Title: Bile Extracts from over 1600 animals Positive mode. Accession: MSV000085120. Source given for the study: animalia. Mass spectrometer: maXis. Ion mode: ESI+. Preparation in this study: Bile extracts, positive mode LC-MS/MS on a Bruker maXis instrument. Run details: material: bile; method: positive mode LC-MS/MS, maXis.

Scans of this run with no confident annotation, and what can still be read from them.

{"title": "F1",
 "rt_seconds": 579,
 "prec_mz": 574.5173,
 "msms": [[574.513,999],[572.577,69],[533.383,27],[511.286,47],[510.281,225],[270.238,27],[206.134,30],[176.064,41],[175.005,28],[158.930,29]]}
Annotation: Ion formula C35H69NNaO3+; adduct and structure open. Another ion of the same compound would help confirm this.

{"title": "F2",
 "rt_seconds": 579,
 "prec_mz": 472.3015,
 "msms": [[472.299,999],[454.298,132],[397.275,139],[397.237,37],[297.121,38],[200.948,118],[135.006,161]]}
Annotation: [M+Na]+ of C26H43NO5; probably glycodeoxycholic acid, CC(CCC(=O)NCC(=O)O)C1CCC2C3CCC4CC(O)CCC4(C)C3CC(O)C12C or a near isomer.

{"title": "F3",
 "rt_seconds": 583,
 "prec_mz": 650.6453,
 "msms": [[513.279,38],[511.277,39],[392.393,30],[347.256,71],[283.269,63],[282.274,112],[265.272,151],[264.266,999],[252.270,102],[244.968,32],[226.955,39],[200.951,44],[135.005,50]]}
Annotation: Tentatively the lipid Cer 42:1;O2 (C42H83NO3, [M+H]+). This scan alone may not settle the call. Confidence 0.70.
Peak assignments: 252.270 = C17H34N+; 264.266 = C18H34N+

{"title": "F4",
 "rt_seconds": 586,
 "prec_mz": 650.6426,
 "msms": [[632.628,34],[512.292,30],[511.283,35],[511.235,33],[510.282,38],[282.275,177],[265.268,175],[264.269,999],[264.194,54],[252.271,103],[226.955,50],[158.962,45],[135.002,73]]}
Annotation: Tentatively the lipid Cer 42:1;O2 (C42H83NO3, [M+H]+). This scan alone may not settle the call. Confidence 0.70.
Peak assignments: 264.269 = C18H34N+

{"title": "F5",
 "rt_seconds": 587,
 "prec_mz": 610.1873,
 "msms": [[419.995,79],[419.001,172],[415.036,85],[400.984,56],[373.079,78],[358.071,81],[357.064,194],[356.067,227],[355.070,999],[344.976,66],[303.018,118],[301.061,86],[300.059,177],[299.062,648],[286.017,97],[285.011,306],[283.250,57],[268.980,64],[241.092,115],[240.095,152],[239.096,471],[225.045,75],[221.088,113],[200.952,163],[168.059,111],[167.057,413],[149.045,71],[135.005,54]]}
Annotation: Likely siloxane background ion. Confidence 0.95.

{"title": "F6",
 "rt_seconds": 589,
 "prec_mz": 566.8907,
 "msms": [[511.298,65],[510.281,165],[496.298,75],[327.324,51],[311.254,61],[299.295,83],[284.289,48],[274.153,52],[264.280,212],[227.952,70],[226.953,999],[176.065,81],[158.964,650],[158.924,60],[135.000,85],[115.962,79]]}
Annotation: Likely salt cluster ion: C8O8F12Na5+. Confidence 0.86.

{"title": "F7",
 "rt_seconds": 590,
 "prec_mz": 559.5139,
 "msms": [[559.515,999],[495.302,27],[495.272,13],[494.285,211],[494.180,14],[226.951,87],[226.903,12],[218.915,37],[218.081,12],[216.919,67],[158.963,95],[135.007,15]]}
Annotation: Likely inorganic or metal-containing ion. This scan alone may not settle the call. Confidence 0.73.

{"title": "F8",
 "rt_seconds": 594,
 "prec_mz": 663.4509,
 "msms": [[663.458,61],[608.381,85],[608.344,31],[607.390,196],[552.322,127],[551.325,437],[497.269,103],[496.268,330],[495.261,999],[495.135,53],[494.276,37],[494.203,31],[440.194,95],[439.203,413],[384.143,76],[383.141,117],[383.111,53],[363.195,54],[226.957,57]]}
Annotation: Likely Tris(2,4-di-tert-butylphenyl)phosphate, CC(C)(C)c1ccc(OP(=O)(Oc2ccc(C(C)(C)C)cc2C(C)(C)C)Oc2ccc(C(C)(C)C)cc2C(C)(C)C)c(C(C)(C)C)c1 (C42H63O4P, [M+H]+). Confidence 0.81.
Possible structures for C42H63O4P [M+H]+ (probability): Tris(2,4-di-tert-butylphenyl)phosphate, CC(C)(C)c1ccc(OP(=O)(Oc2ccc(C(C)(C)C)cc2C(C)(C)C)Oc2ccc(C(C)(C)C)cc2C(C)(C)C)c(C(C)(C)C)c1 (81%); not listed (19%)
Peak assignments: 383.141 = C22H24O4P+; 439.203 = C26H32O4P+; 495.261 = C30H40O4P+; 551.325 = C34H48O4P+; 607.390 = C38H56O4P+; 663.458 = precursor

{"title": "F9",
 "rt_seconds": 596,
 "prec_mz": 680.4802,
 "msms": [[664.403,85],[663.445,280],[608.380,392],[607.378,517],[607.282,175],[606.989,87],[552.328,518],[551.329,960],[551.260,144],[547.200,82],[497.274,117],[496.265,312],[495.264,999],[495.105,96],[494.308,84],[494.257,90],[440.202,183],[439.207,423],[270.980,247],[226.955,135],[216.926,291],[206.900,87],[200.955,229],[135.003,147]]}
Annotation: Ion formula probably C42H67NO4P+. This scan alone may not settle the call.

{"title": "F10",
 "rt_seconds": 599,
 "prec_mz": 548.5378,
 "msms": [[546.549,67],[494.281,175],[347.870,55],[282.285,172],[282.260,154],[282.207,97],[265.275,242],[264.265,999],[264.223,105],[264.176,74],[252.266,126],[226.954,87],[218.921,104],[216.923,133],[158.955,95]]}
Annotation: Ion formula C36H70NO2+; adduct and structure open. This scan alone may not settle the call. Much of the strong signal is not assigned to this ion.

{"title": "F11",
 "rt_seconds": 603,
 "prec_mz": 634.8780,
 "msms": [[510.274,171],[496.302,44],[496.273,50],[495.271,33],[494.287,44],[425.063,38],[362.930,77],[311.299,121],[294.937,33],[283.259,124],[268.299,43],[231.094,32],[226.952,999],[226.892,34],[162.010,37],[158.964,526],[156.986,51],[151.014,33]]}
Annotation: Likely inorganic or metal-containing ion. Confidence 0.80.

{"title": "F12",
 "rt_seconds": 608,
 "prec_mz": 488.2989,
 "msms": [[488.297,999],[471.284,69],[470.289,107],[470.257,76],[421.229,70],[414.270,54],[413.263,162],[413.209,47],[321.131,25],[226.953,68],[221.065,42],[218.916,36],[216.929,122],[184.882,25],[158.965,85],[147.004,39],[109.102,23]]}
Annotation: Ion formula probably C26H43NNaO6+. This scan alone may not settle the call.

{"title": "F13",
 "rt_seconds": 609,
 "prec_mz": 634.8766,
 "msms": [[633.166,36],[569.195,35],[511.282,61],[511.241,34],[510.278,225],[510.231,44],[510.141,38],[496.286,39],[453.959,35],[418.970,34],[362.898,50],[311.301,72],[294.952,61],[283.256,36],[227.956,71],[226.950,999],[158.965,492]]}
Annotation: Likely inorganic or metal-containing ion. Confidence 0.80.

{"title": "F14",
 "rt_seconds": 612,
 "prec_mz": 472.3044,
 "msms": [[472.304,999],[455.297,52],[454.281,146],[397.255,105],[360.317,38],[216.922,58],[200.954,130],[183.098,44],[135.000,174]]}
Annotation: Ion formula probably C26H43NNaO5+. This scan alone may not settle the call.

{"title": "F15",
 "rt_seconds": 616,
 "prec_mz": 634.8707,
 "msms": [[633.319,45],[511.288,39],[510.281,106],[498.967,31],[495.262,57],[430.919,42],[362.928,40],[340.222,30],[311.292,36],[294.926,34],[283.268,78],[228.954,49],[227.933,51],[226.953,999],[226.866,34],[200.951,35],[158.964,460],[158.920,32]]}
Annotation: Likely inorganic or metal-containing ion. This scan alone may not settle the call. Confidence 0.78.
